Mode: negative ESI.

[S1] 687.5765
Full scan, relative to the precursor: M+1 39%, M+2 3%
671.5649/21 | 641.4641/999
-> Likely inorganic or metal-containing ion. This scan alone may not settle the call. tR 55.1 min. Energy setting: 35.

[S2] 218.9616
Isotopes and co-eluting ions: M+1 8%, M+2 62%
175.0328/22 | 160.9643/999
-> Tentative composition C8H5Cl2O3-. Much of the strong signal is not assigned to this ion. tR 55.1 min. Energy setting: 35.

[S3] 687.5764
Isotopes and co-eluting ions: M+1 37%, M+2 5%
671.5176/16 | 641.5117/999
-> Likely inorganic or metal-containing ion. This scan alone may not settle the call. tR 55.1 min. Energy setting: 35.

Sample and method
Listed for the study as a whole: Jatropha curcas, blank sample
MS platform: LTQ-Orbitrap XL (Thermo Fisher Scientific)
Run details: dev stage: stage 2; organism: Jatropha curcas; isolate: KDRI2022_SE15_JC0002; tissue: fruit
Dataset: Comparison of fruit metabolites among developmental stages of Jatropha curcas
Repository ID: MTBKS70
